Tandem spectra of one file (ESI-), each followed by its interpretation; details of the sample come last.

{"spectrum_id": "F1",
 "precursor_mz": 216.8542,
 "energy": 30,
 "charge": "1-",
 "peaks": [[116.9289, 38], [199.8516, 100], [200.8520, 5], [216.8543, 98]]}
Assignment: Reads as inorganic or metal-containing ion. Retention time: 7.4 min.

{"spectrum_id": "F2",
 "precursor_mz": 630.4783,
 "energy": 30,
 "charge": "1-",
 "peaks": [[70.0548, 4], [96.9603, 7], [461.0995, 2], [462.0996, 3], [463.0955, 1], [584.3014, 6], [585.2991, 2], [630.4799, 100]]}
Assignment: Tentative composition C35H68NO6S-. Retention time: 7.1 min.

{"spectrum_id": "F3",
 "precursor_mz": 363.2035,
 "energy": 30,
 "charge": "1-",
 "peaks": [[70.6358, 5], [87.6263, 6], [137.4227, 7], [163.5049, 5], [317.1981, 100, "C16H29O6- loss of CH2O2"], [318.2000, 10], [338.4357, 5]]}
Assignment: The ion is C17H31O8-. This scan alone may not settle the call. Retention time: 7.3 min.

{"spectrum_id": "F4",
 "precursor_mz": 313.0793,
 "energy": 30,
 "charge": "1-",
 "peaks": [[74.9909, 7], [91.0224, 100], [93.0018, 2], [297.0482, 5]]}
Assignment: Candidate ion formulas, none certain: C11H21O6S2- (score 0.89, explains 83%); C14H18ClN2O2S- (score 0.10, explains 83%). If right, neutral C11H22O6S2, [M-H]-. If C11H21O6S2-: assigned ions: 297.0482 C10H17O6S2-, 91.0224 C3H7OS-, 74.9909 C2H3OS-. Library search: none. Retention time: 7.3 min.

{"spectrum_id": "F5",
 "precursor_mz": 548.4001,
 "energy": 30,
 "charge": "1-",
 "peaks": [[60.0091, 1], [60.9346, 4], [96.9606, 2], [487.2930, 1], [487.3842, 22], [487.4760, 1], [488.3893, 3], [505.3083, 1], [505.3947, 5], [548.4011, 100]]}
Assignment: Mass differences fit HNCO to 505.3947. Candidate ion formulas, none certain: C29H58NO6S- (score 0.64, explains 60%). If C29H58NO6S-: fragment formulas: 505.3947 C28H57O5S-, 487.3842 C28H55O4S-, 96.9606 HO4S-. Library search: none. Retention time: 6.8 min.

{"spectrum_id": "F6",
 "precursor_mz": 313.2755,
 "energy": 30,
 "peaks": [[91.0224, 10], [255.2336, 100, "C16H31O2- loss of C3H6O"], [256.2377, 6], [313.2764, 5, "C19H37O3- (precursor)"]]}
Assignment: A weak lead: FA 19:0;O, C19H38O3, [M-H]-. Retention time: 7.5 min.

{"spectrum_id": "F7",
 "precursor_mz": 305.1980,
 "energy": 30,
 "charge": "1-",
 "peaks": [[247.1199, 59, "C11H19O6- loss of C4H10"], [247.1529, 2], [248.1227, 4], [261.1359, 17, "C12H21O6- loss of C3H8"], [262.1382, 1], [305.1983, 100, "C15H29O6- (precursor)"]]}
Assignment: Likely formula C15H30O6 ([M-H]-, ion C15H29O6-). This ion alone may not settle the call. Retention time: 7.3 min.

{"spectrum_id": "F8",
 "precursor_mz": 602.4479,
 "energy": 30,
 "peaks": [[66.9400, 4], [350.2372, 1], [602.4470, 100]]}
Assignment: The ion is C33H64NO6S-. This scan alone may not settle the call. Retention time: 7.0 min.

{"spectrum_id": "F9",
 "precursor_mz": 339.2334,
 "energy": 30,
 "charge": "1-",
 "peaks": [[163.1132, 55, "C11H15O- (*c1cc(C)cc(C(C)(C)C)c1O)"], [164.1162, 2], [339.2346, 100, "C23H31O2- (precursor)"]]}
Assignment: Likely 2,2`-Methylenebis(6-tert-butyl-p-cresol), Cc1cc(Cc2cc(C)cc(C(C)(C)C)c2O)c(O)c(C(C)(C)C)c1 (C23H32O2, [M-H]-). Class: Benzene and substituted derivatives. Retention time: 7.5 min.
Candidates for C23H32O2 [M-H]-, with the chance of each: 2,2`-Methylenebis(6-tert-butyl-p-cresol), Cc1cc(Cc2cc(C)cc(C(C)(C)C)c2O)c(O)c(C(C)(C)C)c1, p=88% | other, p=12%

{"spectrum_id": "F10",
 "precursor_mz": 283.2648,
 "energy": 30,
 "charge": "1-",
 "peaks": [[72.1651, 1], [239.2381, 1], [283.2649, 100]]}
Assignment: Tentative composition C18H35O2-. This scan alone may not settle the call. Retention time: 7.1 min.

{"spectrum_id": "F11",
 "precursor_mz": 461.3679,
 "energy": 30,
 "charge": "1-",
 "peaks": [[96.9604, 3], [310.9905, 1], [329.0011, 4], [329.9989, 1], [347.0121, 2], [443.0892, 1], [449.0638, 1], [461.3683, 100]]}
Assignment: Tentative composition C26H53O4S-. Retention time: 7.4 min.

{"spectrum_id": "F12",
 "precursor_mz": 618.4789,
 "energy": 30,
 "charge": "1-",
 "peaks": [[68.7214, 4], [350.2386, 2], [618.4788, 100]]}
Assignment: The ion is C34H68NO6S-. This scan alone may not settle the call. Retention time: 7.2 min.

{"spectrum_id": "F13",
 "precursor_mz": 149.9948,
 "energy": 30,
 "peaks": [[41.9986, 76], [106.0051, 79, "C4N3O- loss of CO2"], [109.0046, 8], [122.0000, 10, "C4N3O2- loss of CO"], [149.9950, 100, "C5N3O3- (precursor)"]]}
Assignment: Likely formula C5HN3O3 ([M-H]-, ion C5N3O3-). Retention time: 7.4 min.
Candidates for C5HN3O3 [M-H]-, with the chance of each: [1,3]oxazolo[5,4-d]pyrimidine-2,5-dione, O=C1N=CC2=NC(=O)OC2=N1, p=16% | pyrrolo[3,4-d]imidazole-2,4,6-trione, O=c1nc2c(=O)[nH]c(=O)c-2n1, p=6% | other, p=78%

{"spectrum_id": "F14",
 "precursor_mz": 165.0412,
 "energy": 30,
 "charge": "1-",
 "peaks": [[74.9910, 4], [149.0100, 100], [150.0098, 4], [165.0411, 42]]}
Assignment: Candidate ion formulas, none certain: C6H13OS2- (score 0.44, explains 74%). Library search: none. Retention time: 7.2 min.

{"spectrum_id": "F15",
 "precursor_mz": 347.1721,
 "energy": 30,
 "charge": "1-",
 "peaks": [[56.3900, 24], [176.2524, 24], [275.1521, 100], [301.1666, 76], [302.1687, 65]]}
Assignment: Tentative composition C16H27O8-. This scan alone may not settle the call. Retention time: 6.8 min.

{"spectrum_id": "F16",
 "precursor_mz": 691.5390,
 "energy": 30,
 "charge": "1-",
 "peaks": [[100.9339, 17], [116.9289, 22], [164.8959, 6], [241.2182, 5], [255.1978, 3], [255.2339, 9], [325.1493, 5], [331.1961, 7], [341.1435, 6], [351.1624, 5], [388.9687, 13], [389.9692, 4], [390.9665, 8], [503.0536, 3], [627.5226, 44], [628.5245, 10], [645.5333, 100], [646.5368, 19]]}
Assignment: Reads as inorganic or metal-containing ion. Retention time: 7.1 min.

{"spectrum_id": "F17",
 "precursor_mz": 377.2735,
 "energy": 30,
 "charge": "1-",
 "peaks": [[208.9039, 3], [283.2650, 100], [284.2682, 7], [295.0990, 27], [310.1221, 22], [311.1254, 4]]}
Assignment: Candidate ion formulas, none certain: C20H41O4S- (score 0.19, explains 38%). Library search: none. Retention time: 7.5 min.

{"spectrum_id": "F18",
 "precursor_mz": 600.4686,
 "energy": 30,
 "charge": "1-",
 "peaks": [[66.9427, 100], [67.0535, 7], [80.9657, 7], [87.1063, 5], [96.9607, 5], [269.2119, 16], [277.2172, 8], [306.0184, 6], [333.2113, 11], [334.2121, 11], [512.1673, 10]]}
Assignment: Likely formula C34H67NO5S ([M-H]-, ion C34H66NO5S-). Much of the strong signal is not assigned to this ion. Retention time: 7.2 min.

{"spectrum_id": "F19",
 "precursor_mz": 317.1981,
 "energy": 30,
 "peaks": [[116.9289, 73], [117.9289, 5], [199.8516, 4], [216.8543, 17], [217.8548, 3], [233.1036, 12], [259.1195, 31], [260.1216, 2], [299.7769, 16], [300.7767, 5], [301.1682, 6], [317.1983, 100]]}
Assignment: The ion is C16H29O6-. This ion alone may not settle the call. The spectrum may be mixed. Retention time: 7.3 min.

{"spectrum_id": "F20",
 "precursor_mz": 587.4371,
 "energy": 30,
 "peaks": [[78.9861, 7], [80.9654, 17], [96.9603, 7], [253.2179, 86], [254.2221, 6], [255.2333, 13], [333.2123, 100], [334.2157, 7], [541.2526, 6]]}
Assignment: Candidate ion formulas, none certain: C33H63O6S- (score 0.23, explains 74%). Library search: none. Retention time: 7.3 min.

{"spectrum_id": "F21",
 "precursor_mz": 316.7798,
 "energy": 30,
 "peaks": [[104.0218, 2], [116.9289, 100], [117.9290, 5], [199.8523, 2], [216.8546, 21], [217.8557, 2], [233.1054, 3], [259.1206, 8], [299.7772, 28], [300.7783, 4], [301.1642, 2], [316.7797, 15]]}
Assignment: Reads as inorganic or metal-containing ion. Retention time: 7.3 min.

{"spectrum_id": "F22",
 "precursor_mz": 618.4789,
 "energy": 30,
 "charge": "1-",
 "peaks": [[350.2376, 8, "C17H36NO4S-"], [351.2411, 1], [392.2484, 2, "C19H38NO5S-"], [618.4778, 100, "C34H68NO6S- (precursor)"]]}
Assignment: Likely formula C34H69NO6S ([M-H]-, ion C34H68NO6S-). Class: Fatty Acyls. Retention time: 7.0 min.
Candidates for C34H69NO6S [M-H]-, with the chance of each: Sulfobacin A, CC(C)CCCCCCCCCCCC(O)CC(=O)NC(CS(=O)(=O)O)C(O)CCCCCCCCCCCC(C)C, p=49% | other, p=51%

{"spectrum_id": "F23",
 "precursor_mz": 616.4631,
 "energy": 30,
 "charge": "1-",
 "peaks": [[80.9655, 6, "HO3S-"], [283.2275, 11], [333.2138, 12, "C20H31NOS-•"], [334.2141, 8], [350.2378, 100, "C17H36NO4S-"], [351.2412, 26], [352.2345, 9], [364.2526, 7, "C18H38NO4S-"], [392.2499, 21, "C19H38NO5S-"], [407.2307, 8], [511.1684, 4], [587.5266, 4]]}
Assignment: Tentative composition C34H66NO6S-. Class: Fatty Acyls. Retention time: 7.2 min.
Candidates for C34H67NO6S [M-H]-, with the chance of each: CC(C)CCCCCCCC=CCCC(O)CC(=O)NC(CS(=O)(=O)O)C(O)CCCCCCCCCCCC(C)C, p=12% | other, p=88%

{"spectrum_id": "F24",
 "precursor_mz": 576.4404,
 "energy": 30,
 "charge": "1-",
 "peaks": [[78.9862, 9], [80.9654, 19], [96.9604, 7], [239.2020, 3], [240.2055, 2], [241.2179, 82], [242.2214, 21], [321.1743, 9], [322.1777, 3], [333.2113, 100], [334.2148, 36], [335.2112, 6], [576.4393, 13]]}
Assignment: Candidate ion formulas, none certain: C33H58N3O5- (score 0.09, explains 39%). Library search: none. Retention time: 7.3 min.

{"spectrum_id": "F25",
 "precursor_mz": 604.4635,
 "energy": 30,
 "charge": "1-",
 "peaks": [[269.2133, 1, "C16H29O3-"], [350.2391, 1, "C17H36NO4S-"], [604.4625, 100, "C33H66NO6S- (precursor)"]]}
Assignment: Tentative composition C33H66NO6S-. This ion alone may not settle the call. Retention time: 7.1 min.

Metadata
Instrument: Thermo Orbitrap Exploris 120
Sample: material: sterilized milk culture; method: negative ion mode; group: thermophile; strain: isolate CR2; treatment: thermophilic isolate inoculated, 55 C for 48 hours; chromatography: Reversed phase; ACQUITY UPLC HSS T3 (150 x 2.1mm,1.8um)
Study: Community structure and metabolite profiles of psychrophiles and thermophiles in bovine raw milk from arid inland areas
